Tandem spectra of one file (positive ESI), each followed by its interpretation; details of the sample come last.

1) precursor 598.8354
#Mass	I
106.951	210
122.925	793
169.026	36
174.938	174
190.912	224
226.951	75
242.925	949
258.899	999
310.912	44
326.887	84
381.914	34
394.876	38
Reads as inorganic or metal-containing ion. RT 107 s.

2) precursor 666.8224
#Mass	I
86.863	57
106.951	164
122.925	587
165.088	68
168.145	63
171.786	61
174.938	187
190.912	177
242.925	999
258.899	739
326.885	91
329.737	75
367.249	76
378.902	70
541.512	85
Reads as inorganic or metal-containing ion. RT 107 s.

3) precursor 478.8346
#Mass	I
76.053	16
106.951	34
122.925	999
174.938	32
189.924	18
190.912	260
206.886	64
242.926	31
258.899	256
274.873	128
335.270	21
Reads as inorganic or metal-containing ion. RT 107 s.

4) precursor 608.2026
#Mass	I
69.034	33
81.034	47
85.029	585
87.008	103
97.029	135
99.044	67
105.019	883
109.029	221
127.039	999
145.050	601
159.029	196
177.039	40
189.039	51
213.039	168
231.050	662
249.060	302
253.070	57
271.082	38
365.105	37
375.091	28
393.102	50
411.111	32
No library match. Formula: undetermined. By mass alone: 127.039 C6H7O3+, 109.029 C6H5O2+, 105.019 C3H5O4+, 99.044 C5H7O2+, 97.029 C5H5O2+, 87.008 C3H3O3+, 85.029 C4H5O2+. RT 112 s.

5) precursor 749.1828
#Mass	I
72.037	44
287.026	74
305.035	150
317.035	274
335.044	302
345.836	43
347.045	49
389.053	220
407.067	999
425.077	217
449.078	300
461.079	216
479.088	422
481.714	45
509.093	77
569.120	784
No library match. Formula: undetermined. Mass differences fit C6H12O6 to 569.120, C12H20O10 to 425.077. RT 113 s.

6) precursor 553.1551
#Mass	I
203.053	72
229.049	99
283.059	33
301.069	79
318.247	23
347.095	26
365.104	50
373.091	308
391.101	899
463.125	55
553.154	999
Tentative composition C25H29O14+. RT 113 s.
Fragment ions: 553.154 C25H29O14+ precursor; 463.125 C22H23O11+ loss of C3H6O3; 391.101 C19H19O9+; 373.091 C19H17O8+; 229.049 C13H9O4+

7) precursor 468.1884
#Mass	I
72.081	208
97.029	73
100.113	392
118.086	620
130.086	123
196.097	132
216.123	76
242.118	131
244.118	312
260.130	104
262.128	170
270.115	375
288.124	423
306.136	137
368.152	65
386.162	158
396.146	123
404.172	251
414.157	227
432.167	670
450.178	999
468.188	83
Ion C22H30NO10+, likely [M+H]+ of C22H29NO10; structure open. This scan alone may not settle the call. RT 114 s.
Fragment ions: 468.188 C22H30NO10+ precursor; 450.178 C22H28NO9+ loss of H2O; 432.167 C22H26NO8+ loss of 2 H2O; 414.157 C22H24NO7+ loss of 3 H2O; 404.172 C21H26NO7+ loss of CH2O2 + H2O; 396.146 C22H22NO6+ loss of H8O4; 386.162 C21H24NO6+ loss of CH6O4; 288.124 C16H18NO4+; 262.128 C11H20NO6+; 244.118 C11H18NO5+; 242.118 C15H16NO2+; 216.123 C10H18NO4+; 196.097 C10H14NO3+; 130.086 C6H12NO2+; 118.086 C5H12NO2+; 100.113 C6H14N+; 97.029 C5H5O2+; 72.081 C4H10N+

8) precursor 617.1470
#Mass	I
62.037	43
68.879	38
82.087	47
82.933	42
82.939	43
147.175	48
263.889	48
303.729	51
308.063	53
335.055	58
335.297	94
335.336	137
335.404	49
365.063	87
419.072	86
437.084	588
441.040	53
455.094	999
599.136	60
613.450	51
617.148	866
[M+Na]+ of C27H30O15: Saponarin, O=c1cc(-c2ccc(O)cc2)oc2cc(OC3OC(CO)C(O)C(O)C3O)c(C3OC(CO)C(O)C(O)C3O)c(O)c12, or an isomer much like it. This scan alone may not settle the call. RT 229 s.
Fragment ions: 617.148 C27H30NaO15+ precursor; 599.136 C27H28NaO14+ loss of H2O; 455.094 C21H20NaO10+; 437.084 C21H18NaO9+; 365.063 C18H14NaO7+; 335.055 C19H11O6+
Possible structures for C27H30O15 [M+Na]+ (probability): Meloside A, O=c1cc(-c2ccc(O)cc2)oc2cc(O)c(C3OC(CO)C(O)C(O)C3OC3OC(CO)C(O)C(O)C3O)c(O)c12, p=0.30; Saponarin, O=c1cc(-c2ccc(O)cc2)oc2cc(OC3OC(CO)C(O)C(O)C3O)c(C3OC(CO)C(O)C(O)C3O)c(O)c12, p=0.19; Isosaponarin, O=c1cc(-c2ccc(OC3OC(CO)C(O)C(O)C3O)cc2)oc2cc(O)c(C3OC(CO)C(O)C(O)C3O)c(O)c12, p=0.03; not listed, p=0.48

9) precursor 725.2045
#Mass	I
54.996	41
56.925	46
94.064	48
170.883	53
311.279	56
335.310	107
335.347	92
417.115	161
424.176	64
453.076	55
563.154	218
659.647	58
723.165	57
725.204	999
Tentative composition C36H37O16+. This scan alone may not settle the call. RT 237 s.

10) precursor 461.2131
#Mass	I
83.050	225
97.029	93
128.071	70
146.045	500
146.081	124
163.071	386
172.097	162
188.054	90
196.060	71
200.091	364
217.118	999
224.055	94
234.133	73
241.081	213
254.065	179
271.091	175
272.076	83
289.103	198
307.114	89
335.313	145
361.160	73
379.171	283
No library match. Formula candidates: C20H33N2O10+ (score 0.50, explains 92%). Under C20H33N2O10+: fragment formulas: 379.171 C15H27N2O9+, 361.160 C15H25N2O8+, 307.114 C11H19N2O8+, 289.103 C11H17N2O7+, 272.076 C11H14NO7+, 254.065 C11H12NO6+, 241.081 C10H13N2O5+, 234.133 C10H20NO5+, 224.055 C10H10NO5+, 217.118 C9H17N2O4+, 200.091 C9H14NO4+, 196.060 C9H10NO4+, 172.097 C8H14NO3+, 163.071 C5H11N2O4+, 146.081 C6H12NO3+, 146.045 C5H8NO4+, 128.071 C6H10NO2+, 97.029 C5H5O2+, 83.050 C5H7O+. RT 264 s.

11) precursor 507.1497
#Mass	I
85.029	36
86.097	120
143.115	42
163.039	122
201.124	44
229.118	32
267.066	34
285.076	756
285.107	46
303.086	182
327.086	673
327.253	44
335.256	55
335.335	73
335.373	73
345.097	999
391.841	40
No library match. Formula candidates: C16H31N2O14S+ (score 0.45, explains 78%). Mass differences fit C6H10O5 to 345.097, C6H12O6 to 327.086. By mass alone: 86.097 C5H12N+. RT 293 s.

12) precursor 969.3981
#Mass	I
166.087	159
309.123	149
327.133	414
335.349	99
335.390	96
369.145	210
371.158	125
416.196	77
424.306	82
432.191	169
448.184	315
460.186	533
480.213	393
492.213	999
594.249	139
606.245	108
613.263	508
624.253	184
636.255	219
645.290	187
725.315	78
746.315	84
Ion C47H61N4O18+, likely [M+H]+ of C47H60N4O18; structure open. Likely class: Tetrapyrroles and derivatives. RT 300 s.
Fragment ions: 636.255 C33H38N3O10+; 606.245 C32H36N3O9+; 492.213 C27H30N3O6+; 480.213 C26H30N3O6+; 460.186 C26H26N3O5+; 432.191 C25H26N3O4+; 424.306 C24H42NO5+; 416.196 C25H26N3O3+; 369.145 C20H21N2O5+; 327.133 C18H19N2O4+; 309.123 C18H17N2O3+; 166.087 C9H12NO2+
Possible structures for C47H60N4O18 [M+H]+ (probability): C=CC1=C(C)C(Cc2[nH]c(C3c4[nH]c(Cc5[nH]c(C=O)c(C)c5CCOC5OC(COC6OC(CO)C(O)C(O)C6O)C(O)C(O)C5O)c(C)c4C(=O)C3C(=O)OC)c(CCC(=O)O)c2C)NC1=O (in silico), p=0.04; C=CC1=C(C)C(Cc2[nH]c(C3c4[nH]c(Cc5[nH]c(C=O)c(C)c5CCOC5OC(CO)C(O)C(O)C5OC5OC(CO)C(O)C(O)C5O)c(C)c4C(=O)C3C(=O)OC)c(CCC(=O)O)c2C)NC1=O (in silico), p=0.03; C=CC1=C(C)C(Cc2[nH]c(C3c4[nH]c(Cc5[nH]c(C=O)c(C)c5CCOC5OC(CO)C(O)C(O)C5O)c(C)c4C(=O)C3C(=O)OC)c(CCC(=O)OC3OC(CO)C(O)C(O)C3O)c2C)NC1=O (in silico), p=0.03; not listed, p=0.90

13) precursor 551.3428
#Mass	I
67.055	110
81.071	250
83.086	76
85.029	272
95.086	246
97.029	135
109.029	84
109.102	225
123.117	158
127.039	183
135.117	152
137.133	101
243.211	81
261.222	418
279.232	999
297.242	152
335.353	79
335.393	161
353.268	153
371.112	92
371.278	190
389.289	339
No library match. Formula candidates: C27H51O11+ (score 0.71, explains 92%). Top candidate: [M+H]+ of C27H50O11. Under C27H51O11+: peaks explained: 389.289 C21H41O6+, 371.278 C21H39O5+, 353.268 C21H37O4+, 297.242 C18H33O3+, 279.232 C18H31O2+, 261.222 C18H29O+, 243.211 C18H27+, 137.133 C10H17+, 135.117 C10H15+, 127.039 C6H7O3+, 123.117 C9H15+, 109.102 C8H13+, 109.029 C6H5O2+, 97.029 C5H5O2+, 95.086 C7H11+, 85.029 C4H5O2+, 83.086 C6H11+, 81.071 C6H9+, 67.055 C5H7+. Mass differences fit C6H10O5 to 389.289, C6H12O6 to 371.278. RT 302 s.

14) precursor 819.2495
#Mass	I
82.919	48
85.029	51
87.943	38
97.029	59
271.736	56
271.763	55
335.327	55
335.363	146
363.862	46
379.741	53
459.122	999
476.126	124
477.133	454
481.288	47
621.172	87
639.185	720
Ion C42H43O17+, likely [M+H]+ of C42H42O17; structure open. RT 304 s.
Fragment ions: 639.185 C36H31O11+; 477.133 C30H21O6+; 476.126 C30H20O6+•; 459.122 C30H19O5+; 97.029 C5H5O2+; 85.029 C4H5O2+

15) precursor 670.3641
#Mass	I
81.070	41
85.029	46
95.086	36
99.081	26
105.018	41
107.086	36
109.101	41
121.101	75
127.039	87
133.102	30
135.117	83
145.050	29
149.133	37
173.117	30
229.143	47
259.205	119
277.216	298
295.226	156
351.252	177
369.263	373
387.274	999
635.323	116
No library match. Formula candidates: C30H56NO15+ (score 0.68, explains 95%); C34H56NO10S+ (score 0.09, explains 100%). Top candidate: [M+NH4]+ of C30H52O15. Under C30H56NO15+: assigned ions: 387.274 C21H39O6+, 369.263 C21H37O5+, 351.252 C21H35O4+, 295.226 C18H31O3+, 277.216 C18H29O2+, 259.205 C18H27O+, 229.143 C12H21O4+, 135.117 C10H15+, 127.039 C6H7O3+, 121.101 C9H13+, 109.101 C8H13+, 105.018 C3H5O4+, 85.029 C4H5O2+, 81.070 C6H9+. RT 309 s.

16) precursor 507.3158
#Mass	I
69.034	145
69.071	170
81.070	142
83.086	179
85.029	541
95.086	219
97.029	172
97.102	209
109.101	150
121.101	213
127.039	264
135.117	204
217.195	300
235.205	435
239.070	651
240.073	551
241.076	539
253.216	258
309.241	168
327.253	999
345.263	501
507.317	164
Tentative composition C25H47O10+. RT 314 s.
Fragment ions: 507.317 C25H47O10+ precursor; 345.263 C19H37O5+; 327.253 C19H35O4+; 309.241 C19H33O3+; 253.216 C16H29O2+; 239.070 C15H11O3+; 235.205 C16H27O+; 217.195 C16H25+; 135.117 C10H15+; 127.039 C6H7O3+; 121.101 C9H13+; 109.101 C8H13+; 97.102 C7H13+; 97.029 C5H5O2+; 95.086 C7H11+; 85.029 C4H5O2+; 83.086 C6H11+; 81.070 C6H9+; 69.071 C5H9+; 69.034 C4H5O+

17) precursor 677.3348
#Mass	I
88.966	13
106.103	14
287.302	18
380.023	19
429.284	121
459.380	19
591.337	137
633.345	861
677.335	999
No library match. Formula: undetermined. Mass differences fit CO2 to 633.345, C3H2O3 to 591.337. RT 316 s.

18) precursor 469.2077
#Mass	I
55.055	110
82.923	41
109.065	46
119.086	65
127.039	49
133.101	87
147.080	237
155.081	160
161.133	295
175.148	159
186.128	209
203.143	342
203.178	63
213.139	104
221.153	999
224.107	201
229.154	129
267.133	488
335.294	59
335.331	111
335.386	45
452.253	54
Tentative composition C23H33O10+. RT 318 s.
Fragment ions: 221.153 C14H21O2+; 203.143 C14H19O+; 175.148 C13H19+; 161.133 C12H17+; 147.080 C10H11O+; 133.101 C10H13+; 127.039 C6H7O3+; 119.086 C9H11+; 109.065 C7H9O+; 55.055 C4H7+

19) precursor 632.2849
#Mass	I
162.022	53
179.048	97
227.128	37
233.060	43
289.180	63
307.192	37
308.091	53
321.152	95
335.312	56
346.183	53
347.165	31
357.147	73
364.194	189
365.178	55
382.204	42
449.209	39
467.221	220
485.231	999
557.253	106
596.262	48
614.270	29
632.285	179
Tentative composition C28H46N3O11S+. RT 321 s.
Fragment ions: 632.285 C28H46N3O11S+ precursor; 596.262 C28H42N3O9S+ loss of 2 H2O; 557.253 C26H41N2O9S+ loss of C2H5NO2; 467.221 C23H35N2O6S+; 382.204 C20H32NO4S+; 365.178 C20H29O4S+; 364.194 C20H30NO3S+; 357.147 C16H25N2O5S+; 321.152 C18H25O3S+; 289.180 C18H25O3+; 162.022 C5H8NO3S+

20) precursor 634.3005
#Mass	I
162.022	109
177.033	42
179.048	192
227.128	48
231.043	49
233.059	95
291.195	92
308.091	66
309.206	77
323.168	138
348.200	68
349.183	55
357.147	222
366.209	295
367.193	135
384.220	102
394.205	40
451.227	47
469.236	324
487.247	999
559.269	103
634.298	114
Ion C28H48N3O11S+, likely [M+H]+ of C28H47N3O11S; structure open. RT 333 s.
Fragment ions: 634.298 C28H48N3O11S+ precursor; 559.269 C26H43N2O9S+ loss of C2H5NO2; 394.205 C21H32NO4S+; 384.220 C20H34NO4S+; 366.209 C20H32NO3S+; 357.147 C16H25N2O5S+; 349.183 C20H29O3S+; 348.200 C20H30NO2S+; 323.168 C18H27O3S+; 309.206 C18H29O4+; 291.195 C18H27O3+; 227.128 C12H19O4+; 177.033 C5H9N2O3S+; 162.022 C5H8NO3S+

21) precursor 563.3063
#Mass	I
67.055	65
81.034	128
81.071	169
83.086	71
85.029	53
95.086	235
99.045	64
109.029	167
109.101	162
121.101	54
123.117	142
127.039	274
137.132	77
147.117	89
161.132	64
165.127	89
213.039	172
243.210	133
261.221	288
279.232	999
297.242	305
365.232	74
Ion C27H47O12+, likely [M+H]+ of C27H46O12; structure open. RT 334 s.
Fragment ions: 365.232 C21H33O5+; 297.242 C18H33O3+; 279.232 C18H31O2+; 261.221 C18H29O+; 243.210 C18H27+; 213.039 C9H9O6+; 165.127 C11H17O+; 161.132 C12H17+; 147.117 C11H15+; 137.132 C10H17+; 127.039 C6H7O3+; 123.117 C9H15+; 121.101 C9H13+; 109.101 C8H13+; 109.029 C6H5O2+; 99.045 C5H7O2+; 95.086 C7H11+; 85.029 C4H5O2+; 83.086 C6H11+; 81.071 C6H9+; 81.034 C5H5O+; 67.055 C5H7+

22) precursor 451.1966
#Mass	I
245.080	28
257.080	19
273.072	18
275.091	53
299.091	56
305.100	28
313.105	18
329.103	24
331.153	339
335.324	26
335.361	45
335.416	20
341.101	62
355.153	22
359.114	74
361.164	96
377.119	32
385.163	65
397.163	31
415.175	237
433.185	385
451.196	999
Ion C23H31O9+, likely [M+H]+ of C23H30O9; structure open. RT 342 s.
Fragment ions: 451.196 C23H31O9+ precursor; 433.185 C23H29O8+ loss of H2O; 415.175 C23H27O7+ loss of 2 H2O; 397.163 C23H25O6+ loss of 3 H2O; 361.164 C20H25O6+ loss of C3H6O3; 355.153 C21H23O5+ loss of C2H8O4; 331.153 C19H23O5+; 275.091 C15H15O5+; 257.080 C15H13O4+; 245.080 C14H13O4+
Possible structures for C23H30O9 [M+H]+ (probability): CCCCOc1cc(C)c2c(=O)cc(CC(C)=O)oc2c1C1OC(CO)C(O)C(O)C1O, p=0.35; not listed, p=0.65

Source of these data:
Organism: Aloe vera
Mass spectrometer: Orbitrap Fusion
Setting: botanical garden, adult live plants
Material: flower
Data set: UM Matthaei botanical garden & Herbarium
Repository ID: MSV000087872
